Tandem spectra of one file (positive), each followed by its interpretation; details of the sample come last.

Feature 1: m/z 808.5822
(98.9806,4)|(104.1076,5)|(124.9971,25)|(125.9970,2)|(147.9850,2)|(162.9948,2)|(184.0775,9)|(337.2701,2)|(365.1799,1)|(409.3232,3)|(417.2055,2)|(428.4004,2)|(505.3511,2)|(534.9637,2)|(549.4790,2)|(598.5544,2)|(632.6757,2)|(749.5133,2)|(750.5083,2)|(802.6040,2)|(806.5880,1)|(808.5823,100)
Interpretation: Tentative composition C46H83NO8P+. This scan alone may not settle the call. Observed at 682 s.

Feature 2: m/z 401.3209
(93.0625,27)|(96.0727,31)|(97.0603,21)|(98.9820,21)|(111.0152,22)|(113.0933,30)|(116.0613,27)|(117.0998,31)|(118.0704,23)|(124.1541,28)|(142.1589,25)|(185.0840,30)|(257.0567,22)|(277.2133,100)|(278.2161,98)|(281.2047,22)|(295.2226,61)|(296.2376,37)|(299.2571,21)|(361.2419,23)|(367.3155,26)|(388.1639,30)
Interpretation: Low-mass fragments fit 142.1589 C9H20N+. No confident formula. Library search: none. Observed at 697 s.

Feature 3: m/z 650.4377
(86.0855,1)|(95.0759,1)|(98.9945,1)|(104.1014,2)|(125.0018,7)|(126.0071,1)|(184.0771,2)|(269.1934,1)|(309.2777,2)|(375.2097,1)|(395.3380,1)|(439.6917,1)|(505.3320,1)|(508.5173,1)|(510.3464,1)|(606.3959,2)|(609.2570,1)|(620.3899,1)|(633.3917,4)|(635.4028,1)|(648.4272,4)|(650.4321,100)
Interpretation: Tentative composition C33H65NO9P+. This scan alone may not settle the call. Observed at 712 s.

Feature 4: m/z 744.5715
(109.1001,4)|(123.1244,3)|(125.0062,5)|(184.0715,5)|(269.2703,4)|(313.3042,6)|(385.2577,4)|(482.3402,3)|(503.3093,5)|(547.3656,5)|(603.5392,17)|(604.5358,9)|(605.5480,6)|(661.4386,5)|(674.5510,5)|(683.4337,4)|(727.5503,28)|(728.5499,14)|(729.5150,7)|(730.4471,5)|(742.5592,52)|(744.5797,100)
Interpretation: Low-mass fragments fit 109.1001 C8H13+. Formula candidates: C45H78NO7+ (score 0.33, explains 64%). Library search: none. Observed at 712 s.

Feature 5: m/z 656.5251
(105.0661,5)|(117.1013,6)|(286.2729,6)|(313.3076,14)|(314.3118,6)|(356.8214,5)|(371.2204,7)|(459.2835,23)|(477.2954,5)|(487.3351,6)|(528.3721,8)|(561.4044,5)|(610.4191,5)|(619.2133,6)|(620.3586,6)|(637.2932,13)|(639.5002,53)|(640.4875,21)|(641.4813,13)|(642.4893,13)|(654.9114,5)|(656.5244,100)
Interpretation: Losses from the precursor: NH3 to 639.5002. Low-mass fragments fit 117.1013 C5H13N2O+. No confident formula. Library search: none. Observed at 716 s.

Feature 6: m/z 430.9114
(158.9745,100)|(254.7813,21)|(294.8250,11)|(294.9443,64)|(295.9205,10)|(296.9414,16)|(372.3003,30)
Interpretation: Reads as inorganic or metal-containing ion. This scan alone may not settle the call. Confidence 0.61. Observed at 766 s.

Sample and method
Organism or sample type: Homo sapiens
Acquired on: micrOTOF-Q II
Project: Study on the metabolomics and lipidomics approach of cells infected by SARS-CoV-2 virus
Tags: mass spectrometry, metabolomics, lipidomics, SARS-CoV-2
